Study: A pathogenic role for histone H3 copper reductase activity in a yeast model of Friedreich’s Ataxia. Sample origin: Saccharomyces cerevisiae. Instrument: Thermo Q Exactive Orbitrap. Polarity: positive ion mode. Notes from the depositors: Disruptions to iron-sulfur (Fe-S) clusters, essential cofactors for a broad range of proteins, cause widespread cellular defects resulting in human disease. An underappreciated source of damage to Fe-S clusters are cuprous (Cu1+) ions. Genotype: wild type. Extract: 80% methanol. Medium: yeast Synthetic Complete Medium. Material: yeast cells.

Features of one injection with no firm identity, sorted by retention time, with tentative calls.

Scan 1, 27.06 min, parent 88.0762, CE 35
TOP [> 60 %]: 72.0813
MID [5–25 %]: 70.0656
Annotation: Ion formula C4H10NO+; adduct and structure open.

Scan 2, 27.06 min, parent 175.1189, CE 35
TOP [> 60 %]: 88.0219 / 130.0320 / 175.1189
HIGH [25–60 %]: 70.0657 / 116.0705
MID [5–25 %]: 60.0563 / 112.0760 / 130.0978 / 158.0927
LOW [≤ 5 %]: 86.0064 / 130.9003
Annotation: [M+H]+ of C6H14N4O2; best candidate, uncertain: Arginine, NC(N)=NCCCC(N)C(=O)O. The spectrum may be mixed.

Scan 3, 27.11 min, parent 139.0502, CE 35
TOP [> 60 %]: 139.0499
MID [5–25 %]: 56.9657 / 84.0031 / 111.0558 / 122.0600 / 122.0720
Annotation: Best ion formula, uncertain: C6H7N2O2+. The spectrum may be mixed.

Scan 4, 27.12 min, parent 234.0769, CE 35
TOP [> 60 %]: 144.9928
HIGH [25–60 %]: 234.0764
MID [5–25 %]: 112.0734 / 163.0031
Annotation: C7H17NNaO4S+; most likely C7H17NO4S as [M+Na]+. No structure assigned. Likely class: Organic sulfonic acids and derivatives.
Peaks: 112.0734: C4H11NNaO+; 144.9928: C3H6NaO3S+ (C4H11NO lost); 163.0031: C3H8NaO4S+ (C4H9N lost); 234.0764: C7H17NNaO4S+ (precursor)
Chance of each structure for C7H17NO4S [M+Na]+: 0.33 C[N+](C)(CCO)CCCS(=O)(=O)[O-]; 0.67 none of these

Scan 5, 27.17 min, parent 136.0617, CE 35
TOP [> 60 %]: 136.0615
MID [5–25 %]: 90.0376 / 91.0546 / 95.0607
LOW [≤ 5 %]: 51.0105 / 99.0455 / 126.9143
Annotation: Best ion formula, uncertain: C5H6N5+. The spectrum may be mixed.

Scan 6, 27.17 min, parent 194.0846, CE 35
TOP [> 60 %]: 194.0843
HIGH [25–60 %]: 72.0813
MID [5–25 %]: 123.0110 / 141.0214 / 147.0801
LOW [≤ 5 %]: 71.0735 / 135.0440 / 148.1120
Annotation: Tentatively 3-[2-hydroxypropyl(methyl)amino]propane-1-sulfonic acid, CC(O)CN(C)CCCS(=O)(=O)O or a related isomer (C7H17NO4S, [M+H-H2O]+).
Peaks: 72.0813: C4H10N+; 123.0110: C3H7O3S+ (C4H9N lost); 194.0843: C7H16NO3S+ (precursor)
Chance of each structure for C7H17NO4S [M+H-H2O]+: 0.27 3-[2-hydroxypropyl(methyl)amino]propane-1-sulfonic acid, CC(O)CN(C)CCCS(=O)(=O)O; 0.03 C[N+](C)(CCO)CCCS(=O)(=O)[O-]; 0.70 none of these

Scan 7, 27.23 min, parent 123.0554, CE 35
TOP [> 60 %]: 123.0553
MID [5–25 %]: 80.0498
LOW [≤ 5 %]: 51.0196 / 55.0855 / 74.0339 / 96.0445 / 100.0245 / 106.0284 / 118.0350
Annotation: Tentatively Nicotinamide, NC(=O)c1cccnc1 or a related isomer (C6H6N2O, [M+H]+). Likely class: Pyridines and derivatives.
Peaks: 80.0498: C5H6N+ (HNCO lost); 96.0445: C5H6NO+ (HCN lost); 106.0284: C6H4NO+ (NH3 lost); 123.0553: C6H7N2O+ (precursor)
Chance of each structure for C6H6N2O [M+H]+: 0.44 Nicotinamide, NC(=O)c1cccnc1; 0.04 Isonicotinamide, NC(=O)c1ccncc1; 0.52 none of these

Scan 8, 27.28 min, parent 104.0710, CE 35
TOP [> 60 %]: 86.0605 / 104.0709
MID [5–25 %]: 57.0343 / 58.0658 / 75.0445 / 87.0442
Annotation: Tentatively 3-aminoisobutanoic acid, CC(CN)C(=O)O or a related isomer (C4H9NO2, [M+H]+).
Peaks: 57.0343: C3H5O+ (CH5NO lost); 58.0658: C3H8N+ (CH2O2 lost); 75.0445: C3H7O2+ (CH3N lost); 86.0605: C4H8NO+ (H2O lost); 87.0442: C4H7O2+ (NH3 lost); 104.0709: C4H10NO2+ (precursor)
Chance of each structure for C4H9NO2 [M+H]+: 0.40 3-aminoisobutanoic acid, CC(CN)C(=O)O; 0.60 none of these

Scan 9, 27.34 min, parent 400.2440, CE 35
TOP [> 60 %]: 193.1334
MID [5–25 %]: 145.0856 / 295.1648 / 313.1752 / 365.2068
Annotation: Ranked ion formulas (unconfirmed): C19H34N3O6+ (score 0.66, explains 100%). The first would be C19H33N3O6 as [M+H]+. Assuming C19H34N3O6+: peaks explained: 365.2068 C19H29N2O5+, 313.1752 C15H25N2O5+, 295.1648 C15H23N2O4+, 193.1334 C11H17N2O+, 145.0856 C7H13O3+.

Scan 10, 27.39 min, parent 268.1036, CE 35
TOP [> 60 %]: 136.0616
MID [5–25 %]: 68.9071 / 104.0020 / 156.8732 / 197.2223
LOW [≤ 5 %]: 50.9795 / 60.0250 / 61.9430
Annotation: C10H14N5O4+; most likely C10H13N5O4 as [M+H]+. No structure assigned.
Peaks: 136.0616: C5H6N5+
Chance of each structure for C10H13N5O4 [M+H]+: 0.23 Adenosine, Nc1ncnc2c1ncn2C1OC(CO)C(O)C1O; 0.04 2-(hydroxymethyl)-5-(2-imino-1H-purin-9-yl)oxolane-3,4-diol, N=c1nc2c(c[nH]1)ncn2C1OC(CO)C(O)C1O; 0.73 none of these

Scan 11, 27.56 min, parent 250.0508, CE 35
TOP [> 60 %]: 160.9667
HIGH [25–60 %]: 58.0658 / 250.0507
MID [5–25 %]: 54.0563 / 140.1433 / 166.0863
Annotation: Low-mass fragments fit 58.0658 C3H8N+.

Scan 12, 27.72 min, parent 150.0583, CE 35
TOP [> 60 %]: 104.0532 / 133.0322
HIGH [25–60 %]: 56.0502 / 102.0552 / 132.0656 / 132.1025
MID [5–25 %]: 55.9245 / 58.0077 / 88.0760 / 132.0803 / 150.0562
Annotation: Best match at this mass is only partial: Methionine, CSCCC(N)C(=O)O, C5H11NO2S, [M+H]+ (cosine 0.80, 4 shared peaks). Mass differences fit NH3 to 133.0322, CH2O2 to 104.0532. Low-mass fragments fit 102.0552 C4H8NO2+, 88.0760 C4H10NO+, 56.0502 C3H6N+. The spectrum may be mixed.

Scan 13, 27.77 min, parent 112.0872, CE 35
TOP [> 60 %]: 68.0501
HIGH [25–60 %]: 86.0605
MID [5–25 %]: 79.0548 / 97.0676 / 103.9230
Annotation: C5H10N3+; most likely C5H9N3 as [M+H]+. No structure assigned. Some main peaks are unassigned, so the spectrum may be mixed.

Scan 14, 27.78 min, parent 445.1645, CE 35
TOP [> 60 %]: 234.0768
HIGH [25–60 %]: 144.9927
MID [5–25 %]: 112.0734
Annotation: Best ion formula, uncertain: C14H34N2NaO8S2+.
Peaks: 112.0734: C4H11NNaO+

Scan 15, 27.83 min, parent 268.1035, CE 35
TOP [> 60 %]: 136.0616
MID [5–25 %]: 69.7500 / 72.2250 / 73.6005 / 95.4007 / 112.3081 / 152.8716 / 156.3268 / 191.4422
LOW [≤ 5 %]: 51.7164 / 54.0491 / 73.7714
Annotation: C10H14N5O4+; most likely C10H13N5O4 as [M+H]+. No structure assigned.
Peaks: 136.0616: C5H6N5+
Chance of each structure for C10H13N5O4 [M+H]+: 0.27 Adenosine, Nc1ncnc2c1ncn2C1OC(CO)C(O)C1O; 0.04 2-(hydroxymethyl)-5-(2-imino-1H-purin-9-yl)oxolane-3,4-diol, N=c1nc2c(c[nH]1)ncn2C1OC(CO)C(O)C1O; 0.69 none of these

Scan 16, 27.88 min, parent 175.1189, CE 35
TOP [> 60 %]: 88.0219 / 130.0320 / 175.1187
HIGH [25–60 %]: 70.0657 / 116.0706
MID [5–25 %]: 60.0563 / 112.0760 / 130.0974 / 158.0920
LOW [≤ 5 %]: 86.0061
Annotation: [M+H]+ of C6H14N4O2; best candidate, uncertain: Arginine, NC(N)=NCCCC(N)C(=O)O. Some main peaks are unassigned, so the spectrum may be mixed.

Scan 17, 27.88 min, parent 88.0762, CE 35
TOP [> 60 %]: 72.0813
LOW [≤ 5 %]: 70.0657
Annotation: Ion formula C4H10NO+; adduct and structure open.

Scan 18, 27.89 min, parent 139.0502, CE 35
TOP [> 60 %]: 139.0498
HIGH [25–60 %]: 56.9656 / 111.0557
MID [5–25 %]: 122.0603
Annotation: Best ion formula, uncertain: C6H7N2O2+. The spectrum may be mixed.

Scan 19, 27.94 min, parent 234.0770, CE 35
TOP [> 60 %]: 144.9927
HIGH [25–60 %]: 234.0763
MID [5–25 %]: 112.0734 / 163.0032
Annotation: C7H17NNaO4S+; most likely C7H17NO4S as [M+Na]+. No structure assigned. Likely class: Organic sulfonic acids and derivatives.
Peaks: 112.0734: C4H11NNaO+; 144.9927: C3H6NaO3S+ (C4H11NO lost); 163.0032: C3H8NaO4S+ (C4H9N lost); 234.0763: C7H17NNaO4S+ (precursor)
Chance of each structure for C7H17NO4S [M+Na]+: 0.33 C[N+](C)(CCO)CCCS(=O)(=O)[O-]; 0.67 none of these

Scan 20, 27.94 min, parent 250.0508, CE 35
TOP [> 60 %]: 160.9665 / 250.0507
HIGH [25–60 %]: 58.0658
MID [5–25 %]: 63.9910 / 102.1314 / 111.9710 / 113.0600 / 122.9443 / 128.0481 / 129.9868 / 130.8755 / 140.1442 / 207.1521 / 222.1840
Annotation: Low-mass fragments fit 58.0658 C3H8N+.

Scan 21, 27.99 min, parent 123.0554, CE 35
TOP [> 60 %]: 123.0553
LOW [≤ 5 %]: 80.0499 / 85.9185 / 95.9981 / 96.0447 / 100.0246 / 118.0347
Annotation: Best ion formula, uncertain: C6H7N2O+. The call may need more than this one scan.

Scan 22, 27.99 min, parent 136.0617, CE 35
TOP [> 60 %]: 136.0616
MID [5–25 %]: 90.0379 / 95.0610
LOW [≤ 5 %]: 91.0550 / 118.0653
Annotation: Best ion formula, uncertain: C5H6N5+. The spectrum may be mixed.
